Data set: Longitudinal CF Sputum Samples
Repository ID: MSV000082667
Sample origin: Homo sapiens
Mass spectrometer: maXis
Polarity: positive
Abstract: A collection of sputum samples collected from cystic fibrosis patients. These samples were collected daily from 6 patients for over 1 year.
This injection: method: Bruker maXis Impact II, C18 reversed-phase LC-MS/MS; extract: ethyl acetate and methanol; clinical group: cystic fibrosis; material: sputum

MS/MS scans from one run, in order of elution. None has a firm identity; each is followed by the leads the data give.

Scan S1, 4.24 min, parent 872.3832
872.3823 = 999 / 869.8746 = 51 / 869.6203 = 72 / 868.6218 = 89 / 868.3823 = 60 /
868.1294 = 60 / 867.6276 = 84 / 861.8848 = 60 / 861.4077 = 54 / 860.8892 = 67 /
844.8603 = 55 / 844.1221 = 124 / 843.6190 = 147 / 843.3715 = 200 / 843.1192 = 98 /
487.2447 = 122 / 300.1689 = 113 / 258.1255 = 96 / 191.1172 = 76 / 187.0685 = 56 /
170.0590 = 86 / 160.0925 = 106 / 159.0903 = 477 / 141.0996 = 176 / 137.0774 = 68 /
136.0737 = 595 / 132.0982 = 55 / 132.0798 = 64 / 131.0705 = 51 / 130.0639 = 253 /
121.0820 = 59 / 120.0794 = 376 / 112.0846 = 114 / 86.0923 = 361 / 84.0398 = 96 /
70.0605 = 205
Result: Fragments with one fitting formula: 132.0798 C9H10N+, 131.0705 C6H11O3+. Formula: undetermined. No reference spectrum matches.

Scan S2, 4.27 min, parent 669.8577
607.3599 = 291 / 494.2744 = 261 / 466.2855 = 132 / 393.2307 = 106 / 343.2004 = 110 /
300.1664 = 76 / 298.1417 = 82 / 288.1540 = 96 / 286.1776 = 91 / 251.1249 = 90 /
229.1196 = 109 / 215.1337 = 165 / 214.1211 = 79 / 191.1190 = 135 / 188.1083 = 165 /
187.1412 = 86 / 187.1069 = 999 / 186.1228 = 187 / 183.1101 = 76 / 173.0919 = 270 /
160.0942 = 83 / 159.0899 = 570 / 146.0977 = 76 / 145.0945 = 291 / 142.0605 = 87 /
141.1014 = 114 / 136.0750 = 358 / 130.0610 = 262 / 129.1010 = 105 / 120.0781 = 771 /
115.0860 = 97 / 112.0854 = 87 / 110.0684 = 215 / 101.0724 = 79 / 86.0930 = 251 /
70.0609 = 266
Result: Fragments with one fitting formula: 142.0605 C5H8N3O2+, 115.0860 C5H11N2O+. Formula: undetermined. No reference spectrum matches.

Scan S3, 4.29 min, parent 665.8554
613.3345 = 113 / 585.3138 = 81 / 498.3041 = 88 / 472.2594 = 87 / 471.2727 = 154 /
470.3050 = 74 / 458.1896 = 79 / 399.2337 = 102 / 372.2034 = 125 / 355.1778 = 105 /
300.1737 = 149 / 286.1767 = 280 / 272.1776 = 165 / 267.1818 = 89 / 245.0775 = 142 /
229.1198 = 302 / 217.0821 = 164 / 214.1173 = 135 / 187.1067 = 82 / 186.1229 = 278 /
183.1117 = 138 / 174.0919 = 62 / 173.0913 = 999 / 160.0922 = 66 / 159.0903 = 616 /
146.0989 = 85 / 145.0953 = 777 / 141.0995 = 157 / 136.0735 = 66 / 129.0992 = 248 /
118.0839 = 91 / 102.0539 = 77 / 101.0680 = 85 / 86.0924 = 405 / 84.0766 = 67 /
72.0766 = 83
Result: Fragments with one fitting formula: 173.0913 C7H13N2O3+, 102.0539 C4H8NO2+. Formula: undetermined. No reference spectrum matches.

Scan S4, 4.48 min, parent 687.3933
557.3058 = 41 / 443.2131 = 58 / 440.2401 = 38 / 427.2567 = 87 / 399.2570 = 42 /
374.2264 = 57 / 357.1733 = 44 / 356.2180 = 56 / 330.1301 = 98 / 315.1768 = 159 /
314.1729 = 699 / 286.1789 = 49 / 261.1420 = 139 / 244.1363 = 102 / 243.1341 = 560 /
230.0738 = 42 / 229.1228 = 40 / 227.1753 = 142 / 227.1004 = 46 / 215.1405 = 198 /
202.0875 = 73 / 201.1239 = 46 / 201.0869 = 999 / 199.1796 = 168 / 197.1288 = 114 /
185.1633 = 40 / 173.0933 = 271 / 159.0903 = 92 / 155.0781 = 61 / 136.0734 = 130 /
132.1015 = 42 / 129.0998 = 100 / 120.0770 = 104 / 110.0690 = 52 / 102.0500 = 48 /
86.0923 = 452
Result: Ion formula probably C31H55N6O11+.

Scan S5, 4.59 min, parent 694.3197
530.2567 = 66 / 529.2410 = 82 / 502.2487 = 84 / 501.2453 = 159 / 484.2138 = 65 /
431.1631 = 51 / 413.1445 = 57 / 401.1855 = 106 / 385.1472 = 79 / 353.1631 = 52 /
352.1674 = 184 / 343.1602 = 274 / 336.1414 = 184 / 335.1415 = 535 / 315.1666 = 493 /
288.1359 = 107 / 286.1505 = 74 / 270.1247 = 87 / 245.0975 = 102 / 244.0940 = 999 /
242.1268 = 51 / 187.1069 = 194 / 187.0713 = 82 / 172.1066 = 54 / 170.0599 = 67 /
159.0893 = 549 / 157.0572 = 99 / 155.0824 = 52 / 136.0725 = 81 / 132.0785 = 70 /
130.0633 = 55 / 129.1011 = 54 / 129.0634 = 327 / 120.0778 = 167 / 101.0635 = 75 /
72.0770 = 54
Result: Likely formula C34H43N7O9 ([M+H]+, ion C34H44N7O9+).

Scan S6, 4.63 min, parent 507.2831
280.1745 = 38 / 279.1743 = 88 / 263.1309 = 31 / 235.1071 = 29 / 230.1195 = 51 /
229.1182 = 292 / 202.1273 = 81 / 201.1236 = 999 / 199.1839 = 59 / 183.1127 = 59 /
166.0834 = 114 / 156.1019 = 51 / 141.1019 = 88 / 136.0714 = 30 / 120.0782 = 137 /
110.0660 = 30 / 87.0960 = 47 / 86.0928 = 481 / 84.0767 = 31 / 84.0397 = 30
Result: Tentatively CC(C)CC(NC(=O)C(NC(=O)C(N)CCC(=O)O)C(C)C)C(=O)NC(Cc1ccccc1)C(=O)O or a related isomer (C25H38N4O7, [M+H]+). Class: Polypeptides.

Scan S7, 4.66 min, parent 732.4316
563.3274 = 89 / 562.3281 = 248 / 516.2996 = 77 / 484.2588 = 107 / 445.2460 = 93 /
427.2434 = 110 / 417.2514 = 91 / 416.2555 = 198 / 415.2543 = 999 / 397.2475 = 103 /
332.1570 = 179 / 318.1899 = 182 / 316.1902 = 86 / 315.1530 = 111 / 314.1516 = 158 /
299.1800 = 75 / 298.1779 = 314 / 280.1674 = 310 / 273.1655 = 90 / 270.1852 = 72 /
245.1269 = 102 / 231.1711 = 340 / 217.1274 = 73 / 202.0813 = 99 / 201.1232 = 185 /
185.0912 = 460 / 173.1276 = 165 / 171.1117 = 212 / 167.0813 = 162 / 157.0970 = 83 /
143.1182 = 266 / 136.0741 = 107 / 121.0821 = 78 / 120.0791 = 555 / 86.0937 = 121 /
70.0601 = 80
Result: Peaks explained: 415.2543 C19H35N4O6+, 231.1711 C11H23N2O3+, 185.0912 C8H13N2O3+, 143.1182 C7H15N2O+. Likely formula C36H57N7O9 ([M+H]+, ion C36H58N7O9+).

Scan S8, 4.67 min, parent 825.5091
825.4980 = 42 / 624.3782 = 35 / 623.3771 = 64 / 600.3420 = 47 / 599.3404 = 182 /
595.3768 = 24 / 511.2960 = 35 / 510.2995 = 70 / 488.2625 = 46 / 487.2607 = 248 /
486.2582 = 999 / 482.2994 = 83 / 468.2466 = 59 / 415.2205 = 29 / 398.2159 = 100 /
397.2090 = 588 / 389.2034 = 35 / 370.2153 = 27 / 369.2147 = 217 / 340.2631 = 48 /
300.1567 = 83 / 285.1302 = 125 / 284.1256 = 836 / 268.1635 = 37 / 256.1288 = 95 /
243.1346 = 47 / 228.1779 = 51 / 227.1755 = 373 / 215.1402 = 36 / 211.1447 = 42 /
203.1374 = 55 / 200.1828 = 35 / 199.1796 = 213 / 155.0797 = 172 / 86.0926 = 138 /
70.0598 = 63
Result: Ion formula probably C39H69N8O11+.

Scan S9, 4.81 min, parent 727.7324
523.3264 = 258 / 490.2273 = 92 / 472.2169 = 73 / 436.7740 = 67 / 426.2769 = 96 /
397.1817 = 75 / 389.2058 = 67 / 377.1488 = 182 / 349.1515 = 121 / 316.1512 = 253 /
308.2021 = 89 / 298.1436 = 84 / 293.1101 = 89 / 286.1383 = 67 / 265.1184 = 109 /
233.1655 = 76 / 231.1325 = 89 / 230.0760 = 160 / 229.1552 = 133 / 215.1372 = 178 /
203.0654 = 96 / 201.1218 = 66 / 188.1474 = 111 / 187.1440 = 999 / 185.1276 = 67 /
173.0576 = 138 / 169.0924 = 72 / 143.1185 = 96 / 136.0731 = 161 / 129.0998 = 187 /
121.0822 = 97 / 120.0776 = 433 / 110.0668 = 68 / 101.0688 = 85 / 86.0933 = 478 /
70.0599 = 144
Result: Fragments with one fitting formula: 143.1185 C7H15N2O+. Formula: undetermined. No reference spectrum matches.

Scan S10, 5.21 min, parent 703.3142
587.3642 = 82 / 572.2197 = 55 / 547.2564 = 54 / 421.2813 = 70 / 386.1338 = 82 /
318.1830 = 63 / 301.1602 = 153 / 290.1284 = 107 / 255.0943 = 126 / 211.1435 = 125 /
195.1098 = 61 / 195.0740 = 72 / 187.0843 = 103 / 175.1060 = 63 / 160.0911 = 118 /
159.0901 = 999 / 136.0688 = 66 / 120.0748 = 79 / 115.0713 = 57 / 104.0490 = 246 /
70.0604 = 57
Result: Main product ions: 211.1435 C11H19N2O2+, 104.0490 C7H6N+. Ion formula probably C33H47N6O9S+.

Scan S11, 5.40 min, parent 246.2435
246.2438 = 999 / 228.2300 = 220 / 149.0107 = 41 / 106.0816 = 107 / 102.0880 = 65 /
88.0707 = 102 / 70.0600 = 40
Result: Composition C14H32NO2+; not identified further. A better scan would help confirm this.

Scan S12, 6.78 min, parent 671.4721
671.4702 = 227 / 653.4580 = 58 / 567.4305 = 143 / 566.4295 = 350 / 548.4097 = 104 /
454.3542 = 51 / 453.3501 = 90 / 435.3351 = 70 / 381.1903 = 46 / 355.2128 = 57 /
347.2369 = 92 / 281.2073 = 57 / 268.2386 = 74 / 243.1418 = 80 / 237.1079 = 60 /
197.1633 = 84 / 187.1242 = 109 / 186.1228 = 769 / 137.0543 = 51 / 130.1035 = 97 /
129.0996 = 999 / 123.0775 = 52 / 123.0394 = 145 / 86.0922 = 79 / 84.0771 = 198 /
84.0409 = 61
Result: Peaks explained: 566.4295 C30H56N5O5+, 186.1228 C8H16N3O2+, 123.0394 C2H7N2O4+. Likely formula C33H62N6O8 ([M+H]+, ion C33H63N6O8+).

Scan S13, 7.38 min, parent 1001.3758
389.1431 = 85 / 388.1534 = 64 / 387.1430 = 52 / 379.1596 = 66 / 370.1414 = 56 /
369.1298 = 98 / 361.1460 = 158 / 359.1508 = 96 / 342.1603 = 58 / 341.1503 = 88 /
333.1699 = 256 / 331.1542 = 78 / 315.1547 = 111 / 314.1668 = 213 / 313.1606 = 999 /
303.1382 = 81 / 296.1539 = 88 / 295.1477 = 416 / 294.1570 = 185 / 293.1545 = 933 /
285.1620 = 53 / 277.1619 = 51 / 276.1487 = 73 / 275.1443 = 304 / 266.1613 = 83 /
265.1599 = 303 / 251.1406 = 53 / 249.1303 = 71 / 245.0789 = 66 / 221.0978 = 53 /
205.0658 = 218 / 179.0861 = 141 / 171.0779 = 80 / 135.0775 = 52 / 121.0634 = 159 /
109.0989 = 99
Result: Ion formula probably C50H63F6O10S2+.
Chance of each structure for C25H31F3O5S [2M+H]+: Fluticasone propionate, CCC(=O)OC1(C(=O)SCF)C(C)CC2C3CC(F)C4=CC(=O)C=CC4(C)C3(F)C(O)CC21C, p=0.30; CCC(=O)OC1(C(=O)SCF)C(CF)CC2C3CCC4=CC(=O)C=CC4(C)C3(F)C(O)CC21C, p=0.04; none of these, p=0.66

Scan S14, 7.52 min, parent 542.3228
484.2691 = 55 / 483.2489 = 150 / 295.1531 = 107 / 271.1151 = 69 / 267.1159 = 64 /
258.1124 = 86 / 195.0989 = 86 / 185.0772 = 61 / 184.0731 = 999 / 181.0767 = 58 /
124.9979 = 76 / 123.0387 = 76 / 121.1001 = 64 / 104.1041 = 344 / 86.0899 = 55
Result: Losses from the precursor: C3H9N to 483.2489. Ion formula probably C26H50NNaO7P+. Class: Glycerophospholipids.

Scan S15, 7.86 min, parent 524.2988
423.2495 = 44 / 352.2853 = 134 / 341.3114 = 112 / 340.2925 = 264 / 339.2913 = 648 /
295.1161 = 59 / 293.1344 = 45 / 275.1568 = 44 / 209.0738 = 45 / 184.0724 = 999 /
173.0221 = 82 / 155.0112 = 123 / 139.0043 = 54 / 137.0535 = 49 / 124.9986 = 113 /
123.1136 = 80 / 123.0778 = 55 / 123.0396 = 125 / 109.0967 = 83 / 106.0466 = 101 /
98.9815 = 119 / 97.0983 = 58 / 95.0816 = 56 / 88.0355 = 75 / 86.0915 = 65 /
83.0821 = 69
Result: Ion formula probably C24H47NO9P+. A better scan would help confirm this.
